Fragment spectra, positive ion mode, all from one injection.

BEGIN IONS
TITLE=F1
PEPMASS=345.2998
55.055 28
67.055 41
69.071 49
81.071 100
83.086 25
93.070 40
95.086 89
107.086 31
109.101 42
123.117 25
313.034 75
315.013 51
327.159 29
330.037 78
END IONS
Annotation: C20H41O4+; most likely C20H40O4 as [M+H]+. No structure assigned. Confidence 0.78. Energy setting: 27.5.
Assigned peaks: m/z 123.117 C9H15+ | m/z 109.101 C8H13+ | m/z 107.086 C8H11+ | m/z 95.086 C7H11+ | m/z 93.070 C7H9+ | m/z 83.086 C6H11+ | m/z 81.071 C6H9+ | m/z 69.071 C5H9+ | m/z 67.055 C5H7+ | m/z 55.055 C4H7+

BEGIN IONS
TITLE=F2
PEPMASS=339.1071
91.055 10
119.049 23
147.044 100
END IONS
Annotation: [M+H]+ of C16H18O8; best candidate, uncertain: O=C(C=Cc1ccc(O)cc1)OC1CC(O)(C(=O)O)CC(O)C1O. Confidence 0.51. Energy setting: 27.5.
Candidates for C16H18O8 [M+H]+, with the chance of each: O=C(C=Cc1ccc(O)cc1)OC1CC(O)(C(=O)O)CC(O)C1O 0.51 | 4-P-Coumaroylquinic acid, O=C(C=Cc1ccc(O)cc1)OC1C(O)CC(O)(C(=O)O)CC1O 0.12 | not listed 0.37
Assigned peaks: m/z 147.044 C9H7O2+ | m/z 119.049 C8H7O+ | m/z 91.055 C7H7+

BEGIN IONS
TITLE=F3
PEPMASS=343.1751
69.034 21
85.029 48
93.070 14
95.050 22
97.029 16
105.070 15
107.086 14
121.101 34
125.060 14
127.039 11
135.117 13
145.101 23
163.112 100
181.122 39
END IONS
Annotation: C17H27O7+; most likely C17H26O7 as [M+H]+. No structure assigned. Confidence 0.75. Energy setting: 27.5.
Candidates for C17H26O7 [M+H]+, with the chance of each: Jasmolone glucoside, CCC=CCC1=C(C)C(OC2OC(CO)C(O)C(O)C2O)CC1=O 0.13 | not listed 0.87
Assigned peaks: m/z 181.122 C11H17O2+ | m/z 163.112 C11H15O+ | m/z 145.101 C11H13+ | m/z 135.117 C10H15+ | m/z 127.039 C6H7O3+ | m/z 125.060 C7H9O2+ | m/z 121.101 C9H13+ | m/z 107.086 C8H11+ | m/z 105.070 C8H9+ | m/z 97.029 C5H5O2+ | m/z 95.050 C6H7O+ | m/z 93.070 C7H9+ | m/z 85.029 C4H5O2+ | m/z 69.034 C4H5O+

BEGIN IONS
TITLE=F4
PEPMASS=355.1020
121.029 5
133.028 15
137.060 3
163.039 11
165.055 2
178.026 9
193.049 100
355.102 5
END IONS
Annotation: [M+H]+ of C16H18O9; a weak lead is Scopolin, COc1cc2ccc(=O)oc2cc1OC1OC(CO)C(O)C(O)C1O or something close to it. Likely class: Coumarins and derivatives. Confidence 0.63. Energy setting: 27.5.
Candidates for C16H18O9 [M+H]+, with the chance of each: Scopolin, COc1cc2ccc(=O)oc2cc1OC1OC(CO)C(O)C(O)C1O 0.63 | Magnolioside, COc1cc2oc(=O)ccc2cc1OC1OC(CO)C(O)C(O)C1O 0.05 | not listed 0.32
Assigned peaks: m/z 355.102 C16H19O9+ precursor | m/z 193.049 C10H9O4+ | m/z 163.039 C9H7O3+ | m/z 133.028 C8H5O2+ | m/z 121.029 C7H5O2+

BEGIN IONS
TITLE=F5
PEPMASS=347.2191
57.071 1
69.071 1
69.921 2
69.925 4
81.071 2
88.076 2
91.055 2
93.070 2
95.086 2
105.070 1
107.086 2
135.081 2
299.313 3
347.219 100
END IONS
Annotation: Fragments with one fitting formula: 135.081 C9H11O+, 107.086 C8H11+, 105.070 C8H9+, 95.086 C7H11+, 93.070 C7H9+, 88.076 C4H10NO+. Energy setting: 27.5.

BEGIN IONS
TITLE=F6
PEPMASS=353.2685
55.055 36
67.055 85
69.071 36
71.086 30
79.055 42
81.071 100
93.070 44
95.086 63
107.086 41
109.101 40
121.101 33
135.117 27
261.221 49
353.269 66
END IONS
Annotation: Tentatively the lipid MG 18:3 (C21H36O4, [M+H]+). Confidence 0.56. Energy setting: 27.5.
Assigned peaks: m/z 353.269 C21H37O4+ precursor | m/z 261.221 C18H29O+ loss of C3H8O3 | m/z 135.117 C10H15+ | m/z 121.101 C9H13+ | m/z 109.101 C8H13+ | m/z 107.086 C8H11+ | m/z 95.086 C7H11+ | m/z 93.070 C7H9+ | m/z 81.071 C6H9+ | m/z 79.055 C6H7+ | m/z 71.086 C5H11+ | m/z 69.071 C5H9+ | m/z 67.055 C5H7+ | m/z 55.055 C4H7+

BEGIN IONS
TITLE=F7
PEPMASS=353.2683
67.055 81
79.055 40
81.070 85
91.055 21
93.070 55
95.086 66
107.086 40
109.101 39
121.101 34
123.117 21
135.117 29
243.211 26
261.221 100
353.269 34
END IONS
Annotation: Tentatively the lipid MG 18:3 (C21H36O4, [M+H]+). Confidence 0.57. Energy setting: 27.5.
Assigned peaks: m/z 353.269 C21H37O4+ precursor | m/z 261.221 C18H29O+ loss of C3H8O3 | m/z 243.211 C18H27+ | m/z 135.117 C10H15+ | m/z 123.117 C9H15+ | m/z 121.101 C9H13+ | m/z 109.101 C8H13+ | m/z 107.086 C8H11+ | m/z 95.086 C7H11+ | m/z 93.070 C7H9+ | m/z 91.055 C7H7+ | m/z 81.070 C6H9+ | m/z 79.055 C6H7+ | m/z 67.055 C5H7+

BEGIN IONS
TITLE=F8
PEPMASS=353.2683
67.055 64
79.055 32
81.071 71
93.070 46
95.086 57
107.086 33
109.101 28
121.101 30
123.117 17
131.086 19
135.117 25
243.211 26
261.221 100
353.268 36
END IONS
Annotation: Tentatively the lipid MG 18:3 (C21H36O4, [M+H]+). Confidence 0.57. Energy setting: 27.5.
Assigned peaks: m/z 353.268 C21H37O4+ precursor | m/z 261.221 C18H29O+ loss of C3H8O3 | m/z 243.211 C18H27+ | m/z 135.117 C10H15+ | m/z 131.086 C10H11+ | m/z 123.117 C9H15+ | m/z 121.101 C9H13+ | m/z 109.101 C8H13+ | m/z 107.086 C8H11+ | m/z 95.086 C7H11+ | m/z 93.070 C7H9+ | m/z 81.071 C6H9+ | m/z 79.055 C6H7+ | m/z 67.055 C5H7+

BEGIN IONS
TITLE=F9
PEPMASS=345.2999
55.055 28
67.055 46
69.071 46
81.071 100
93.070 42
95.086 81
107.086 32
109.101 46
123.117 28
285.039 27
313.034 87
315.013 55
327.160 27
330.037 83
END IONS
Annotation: C20H41O4+; most likely C20H40O4 as [M+H]+. No structure assigned. Confidence 0.78. Energy setting: 27.5.
Assigned peaks: m/z 123.117 C9H15+ | m/z 109.101 C8H13+ | m/z 107.086 C8H11+ | m/z 95.086 C7H11+ | m/z 93.070 C7H9+ | m/z 81.071 C6H9+ | m/z 69.071 C5H9+ | m/z 67.055 C5H7+ | m/z 55.055 C4H7+

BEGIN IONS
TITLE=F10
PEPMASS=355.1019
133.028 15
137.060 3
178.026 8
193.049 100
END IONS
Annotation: [M+H]+ of C16H18O9; a weak lead is Scopolin, COc1cc2ccc(=O)oc2cc1OC1OC(CO)C(O)C(O)C1O or something close to it. Likely class: Coumarins and derivatives. Confidence 0.64. Energy setting: 27.5.
Candidates for C16H18O9 [M+H]+, with the chance of each: Scopolin, COc1cc2ccc(=O)oc2cc1OC1OC(CO)C(O)C(O)C1O 0.64 | Magnolioside, COc1cc2oc(=O)ccc2cc1OC1OC(CO)C(O)C(O)C1O 0.05 | not listed 0.31
Assigned peaks: m/z 193.049 C10H9O4+ | m/z 133.028 C8H5O2+

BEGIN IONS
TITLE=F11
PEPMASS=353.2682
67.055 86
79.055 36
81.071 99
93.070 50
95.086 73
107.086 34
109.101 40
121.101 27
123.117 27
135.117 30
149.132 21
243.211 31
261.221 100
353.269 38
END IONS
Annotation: Tentatively the lipid MG 18:3 (C21H36O4, [M+H]+). Confidence 0.57. Energy setting: 27.5.
Assigned peaks: m/z 353.269 C21H37O4+ precursor | m/z 261.221 C18H29O+ loss of C3H8O3 | m/z 243.211 C18H27+ | m/z 149.132 C11H17+ | m/z 135.117 C10H15+ | m/z 123.117 C9H15+ | m/z 121.101 C9H13+ | m/z 109.101 C8H13+ | m/z 107.086 C8H11+ | m/z 95.086 C7H11+ | m/z 93.070 C7H9+ | m/z 81.071 C6H9+ | m/z 79.055 C6H7+ | m/z 67.055 C5H7+

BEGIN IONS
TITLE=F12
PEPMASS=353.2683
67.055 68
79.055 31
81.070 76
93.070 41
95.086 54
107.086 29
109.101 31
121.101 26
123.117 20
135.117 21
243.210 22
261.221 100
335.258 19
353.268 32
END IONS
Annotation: Tentatively the lipid MG 18:3 (C21H36O4, [M+H]+). Confidence 0.57. Energy setting: 27.5.
Assigned peaks: m/z 353.268 C21H37O4+ precursor | m/z 335.258 C21H35O3+ loss of H2O | m/z 261.221 C18H29O+ loss of C3H8O3 | m/z 243.210 C18H27+ | m/z 135.117 C10H15+ | m/z 123.117 C9H15+ | m/z 121.101 C9H13+ | m/z 109.101 C8H13+ | m/z 107.086 C8H11+ | m/z 95.086 C7H11+ | m/z 93.070 C7H9+ | m/z 81.070 C6H9+ | m/z 79.055 C6H7+ | m/z 67.055 C5H7+

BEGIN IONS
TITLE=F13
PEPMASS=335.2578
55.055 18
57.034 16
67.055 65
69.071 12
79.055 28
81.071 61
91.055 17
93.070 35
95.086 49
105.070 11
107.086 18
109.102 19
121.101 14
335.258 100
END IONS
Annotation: Tentatively the lipid MG 18:3 (C21H36O4, [M+H-H2O]+). Confidence 0.60. Energy setting: 27.5.
Assigned peaks: m/z 335.258 C21H35O3+ precursor | m/z 121.101 C9H13+ | m/z 109.102 C8H13+ | m/z 107.086 C8H11+ | m/z 105.070 C8H9+ | m/z 95.086 C7H11+ | m/z 93.070 C7H9+ | m/z 91.055 C7H7+ | m/z 81.071 C6H9+ | m/z 79.055 C6H7+ | m/z 69.071 C5H9+ | m/z 67.055 C5H7+ | m/z 57.034 C3H5O+ | m/z 55.055 C4H7+

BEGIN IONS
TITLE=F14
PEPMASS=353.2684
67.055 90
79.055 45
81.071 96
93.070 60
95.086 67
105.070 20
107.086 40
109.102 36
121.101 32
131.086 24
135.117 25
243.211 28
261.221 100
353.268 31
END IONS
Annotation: Tentatively the lipid MG 18:3 (C21H36O4, [M+H]+). Confidence 0.57. Energy setting: 27.5.
Assigned peaks: m/z 353.268 C21H37O4+ precursor | m/z 261.221 C18H29O+ loss of C3H8O3 | m/z 243.211 C18H27+ | m/z 135.117 C10H15+ | m/z 131.086 C10H11+ | m/z 121.101 C9H13+ | m/z 109.102 C8H13+ | m/z 107.086 C8H11+ | m/z 105.070 C8H9+ | m/z 95.086 C7H11+ | m/z 93.070 C7H9+ | m/z 81.071 C6H9+ | m/z 79.055 C6H7+ | m/z 67.055 C5H7+

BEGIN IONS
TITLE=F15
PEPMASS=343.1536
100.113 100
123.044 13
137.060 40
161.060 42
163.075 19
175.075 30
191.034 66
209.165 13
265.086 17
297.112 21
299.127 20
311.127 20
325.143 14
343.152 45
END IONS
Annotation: Ion formula C20H23O5+; adduct and structure open. Confidence 1.00. Energy setting: 27.5.
Candidates for C20H24O6 [M+H-H2O]+, with the chance of each: Dihydrodehydrodiconiferyl alcohol, COc1cc(C2Oc3c(OC)cc(CCCO)cc3C2CO)ccc1O 0.26 | COc1cc(C(=CCO)Oc2ccc(CCCO)cc2OC)ccc1O 0.07 | not listed 0.67
Assigned peaks: m/z 343.152 C20H23O5+ precursor | m/z 325.143 C20H21O4+ loss of H2O | m/z 311.127 C19H19O4+ loss of CH4O | m/z 299.127 C18H19O4+ loss of C2H4O | m/z 297.112 C18H17O4+ loss of C2H6O | m/z 265.086 C17H13O3+ loss of C3H10O2 | m/z 191.034 C10H7O4+ | m/z 175.075 C11H11O2+ | m/z 163.075 C10H11O2+ | m/z 161.060 C10H9O2+ | m/z 137.060 C8H9O2+ | m/z 123.044 C7H7O2+

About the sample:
Species named by the depositors: Vernicia fordii
MS platform: Q Exactive
Study: Reference metabolome of Vernicia fordii, several tissues, redundant spectra removed
